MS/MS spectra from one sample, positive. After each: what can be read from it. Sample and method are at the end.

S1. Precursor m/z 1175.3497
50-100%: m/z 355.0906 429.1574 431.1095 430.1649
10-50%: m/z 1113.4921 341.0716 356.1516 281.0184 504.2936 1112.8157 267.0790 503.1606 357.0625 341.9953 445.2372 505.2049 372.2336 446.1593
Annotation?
Best ion formula, uncertain: C56H64NaO26+. Observed at 3478 s.
Peak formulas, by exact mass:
- 267.0790 C20H11O+
- 357.0625 C9H18NaO13+
- 505.2049 C26H33O10+

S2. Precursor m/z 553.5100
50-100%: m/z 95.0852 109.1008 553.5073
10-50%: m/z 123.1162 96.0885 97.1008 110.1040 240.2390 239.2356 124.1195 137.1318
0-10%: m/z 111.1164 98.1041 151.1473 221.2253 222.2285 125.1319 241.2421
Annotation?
By mass alone: 151.1473 C11H19+, 137.1318 C10H17+, 123.1162 C9H15+, 111.1164 C8H15+, 109.1008 C8H13+, 97.1008 C7H13+, 95.0852 C7H11+. No formula scored well. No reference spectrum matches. Observed at 3504 s.

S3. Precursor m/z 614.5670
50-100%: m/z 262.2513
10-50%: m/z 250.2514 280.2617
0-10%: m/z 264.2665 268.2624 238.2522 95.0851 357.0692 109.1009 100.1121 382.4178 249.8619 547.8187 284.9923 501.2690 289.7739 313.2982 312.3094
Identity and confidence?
Best ion formula, uncertain: C37H76NO5+. This scan alone may not settle the call. Observed at 3498 s.
Peak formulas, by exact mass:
- 250.2514 C17H32N+
- 262.2513 C18H32N+
- 264.2665 C18H34N+
- 268.2624 C17H34NO+
- 280.2617 C18H34NO+

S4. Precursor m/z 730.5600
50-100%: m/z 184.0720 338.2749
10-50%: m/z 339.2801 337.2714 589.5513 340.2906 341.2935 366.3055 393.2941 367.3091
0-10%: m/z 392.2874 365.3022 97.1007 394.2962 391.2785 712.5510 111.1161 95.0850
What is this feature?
By mass alone: 111.1161 C8H15+, 97.1007 C7H13+, 95.0850 C7H11+. No formula scored well. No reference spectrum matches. Observed at 3404 s.

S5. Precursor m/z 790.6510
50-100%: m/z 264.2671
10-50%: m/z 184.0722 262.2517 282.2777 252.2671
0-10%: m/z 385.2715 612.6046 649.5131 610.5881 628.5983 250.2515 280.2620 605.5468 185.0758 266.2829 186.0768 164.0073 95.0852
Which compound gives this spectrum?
Best ion formula, uncertain: C48H88NO7+. Observed at 3416 s.
Peak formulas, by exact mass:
- 184.0722 C9H12O4+•
- 252.2671 C17H34N+
- 262.2517 C18H32N+
- 264.2671 C18H34N+
- 282.2777 C18H36NO+
- 385.2715 C25H37O3+
- 612.6046 C42H78NO+

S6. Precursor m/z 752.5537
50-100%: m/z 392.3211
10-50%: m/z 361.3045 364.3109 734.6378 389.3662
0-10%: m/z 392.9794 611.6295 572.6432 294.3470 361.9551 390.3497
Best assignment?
Best ion formula, uncertain: C43H79NO7P+. This scan alone may not settle the call. Observed at 3463 s.

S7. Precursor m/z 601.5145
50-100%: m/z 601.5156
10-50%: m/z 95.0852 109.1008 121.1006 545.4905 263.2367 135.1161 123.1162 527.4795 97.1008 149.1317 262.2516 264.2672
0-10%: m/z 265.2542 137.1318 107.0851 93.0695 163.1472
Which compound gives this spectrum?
Likely formula C39H70O5 ([M+H-H2O]+, ion C39H69O4+). Observed at 3421 s.
Peak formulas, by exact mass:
- 93.0695 C7H9+
- 95.0852 C7H11+
- 97.1008 C7H13+
- 107.0851 C8H11+
- 109.1008 C8H13+
- 121.1006 C9H13+
- 123.1162 C9H15+
- 135.1161 C10H15+
- 137.1318 C10H17+
- 149.1317 C11H17+
- 163.1472 C12H19+
- 263.2367 C18H31O+
- 527.4795 C36H63O2+ (C3H6O2 lost)
- 545.4905 C36H65O3+ (C3H4O lost)
- 601.5156 C39H69O4+ (precursor)

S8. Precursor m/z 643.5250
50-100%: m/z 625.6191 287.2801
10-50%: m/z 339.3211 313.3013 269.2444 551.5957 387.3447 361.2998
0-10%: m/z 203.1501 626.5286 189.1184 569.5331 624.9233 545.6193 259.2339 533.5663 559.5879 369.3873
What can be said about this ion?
Ion formula C41H71O5+; adduct and structure open. This scan alone may not settle the call. Some main peaks are unassigned, so the spectrum may be mixed. Observed at 3401 s.

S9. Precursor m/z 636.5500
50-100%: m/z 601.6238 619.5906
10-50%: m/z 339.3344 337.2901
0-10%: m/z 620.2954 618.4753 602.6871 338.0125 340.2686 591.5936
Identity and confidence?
Reads as inorganic or metal-containing ion. Observed at 3414 s.

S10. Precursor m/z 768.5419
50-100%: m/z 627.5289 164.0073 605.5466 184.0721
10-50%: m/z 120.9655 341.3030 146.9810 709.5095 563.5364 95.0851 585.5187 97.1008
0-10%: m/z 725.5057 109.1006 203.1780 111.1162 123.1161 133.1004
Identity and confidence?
By mass alone: 133.1004 C10H13+, 123.1161 C9H15+, 111.1162 C8H15+, 109.1006 C8H13+, 97.1008 C7H13+, 95.0851 C7H11+. No formula scored well. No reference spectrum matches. Observed at 3424 s.

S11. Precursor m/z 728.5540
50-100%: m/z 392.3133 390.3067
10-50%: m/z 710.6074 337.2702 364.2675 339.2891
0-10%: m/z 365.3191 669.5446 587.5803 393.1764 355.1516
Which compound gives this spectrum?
Likely formula C41H78NO7P ([M+H]+, ion C41H79NO7P+). Observed at 3491 s.

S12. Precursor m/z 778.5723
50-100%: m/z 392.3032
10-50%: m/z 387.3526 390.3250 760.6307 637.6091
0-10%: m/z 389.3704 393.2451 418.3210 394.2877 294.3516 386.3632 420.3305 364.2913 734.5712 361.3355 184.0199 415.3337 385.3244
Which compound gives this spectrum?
Ion formula C45H81NO7P+; adduct and structure open. Likely class: Glycerophospholipids. This scan alone may not settle the call. Observed at 3441 s.

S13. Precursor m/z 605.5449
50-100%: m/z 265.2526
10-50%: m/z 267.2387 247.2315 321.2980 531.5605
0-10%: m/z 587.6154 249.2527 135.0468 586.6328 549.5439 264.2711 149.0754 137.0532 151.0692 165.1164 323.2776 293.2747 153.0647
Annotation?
Ion formula C39H73O4+; adduct and structure open. This scan alone may not settle the call. Observed at 3425 s.

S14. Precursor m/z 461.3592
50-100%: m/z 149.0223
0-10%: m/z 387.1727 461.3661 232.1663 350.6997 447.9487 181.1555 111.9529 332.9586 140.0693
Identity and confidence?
Best ion formula, uncertain: C29H49O4+. Likely class: Benzene and substituted derivatives. Observed at 3474 s.
Peak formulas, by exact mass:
- 149.0223 C8H5O3+
Ranked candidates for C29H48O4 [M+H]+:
- 1-O-decyl 2-O-undecyl benzene-1,2-dicarboxylate, CCCCCCCCCCCOC(=O)c1ccccc1C(=O)OCCCCCCCCCC, p=16%
- 1-O-decyl 2-O-(9-methyldecyl) benzene-1,2-dicarboxylate, CCCCCCCCCCOC(=O)c1ccccc1C(=O)OCCCCCCCCC(C)C, p=6%
- 1-O-hexadecyl 2-O-(3-methylbutyl) benzene-1,2-dicarboxylate, CCCCCCCCCCCCCCCCOC(=O)c1ccccc1C(=O)OCCC(C)C, p=4%
- 2-O-(8-methylnonyl) 1-O-undecyl benzene-1,2-dicarboxylate, CCCCCCCCCCCOC(=O)c1ccccc1C(=O)OCCCCCCCC(C)C, p=4%
- 2-O-hexan-3-yl 1-O-pentadecyl benzene-1,2-dicarboxylate, CCCCCCCCCCCCCCCOC(=O)c1ccccc1C(=O)OC(CC)CCC, p=3%
- something else, p=67%

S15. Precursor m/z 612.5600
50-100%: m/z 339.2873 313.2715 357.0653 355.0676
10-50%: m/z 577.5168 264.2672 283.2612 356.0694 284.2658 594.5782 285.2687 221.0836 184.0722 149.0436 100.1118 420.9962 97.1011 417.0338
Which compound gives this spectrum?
By mass alone: 100.1118 C6H14N+, 97.1011 C7H13+. No formula scored well. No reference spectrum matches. Observed at 3511 s.

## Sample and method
Source: Mus musculus
MS platform: LTQ Orbitrap Velos
Study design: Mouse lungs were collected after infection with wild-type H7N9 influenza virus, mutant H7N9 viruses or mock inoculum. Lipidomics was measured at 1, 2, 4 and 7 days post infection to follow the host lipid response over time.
Time: 7 days
Material: lung
Method: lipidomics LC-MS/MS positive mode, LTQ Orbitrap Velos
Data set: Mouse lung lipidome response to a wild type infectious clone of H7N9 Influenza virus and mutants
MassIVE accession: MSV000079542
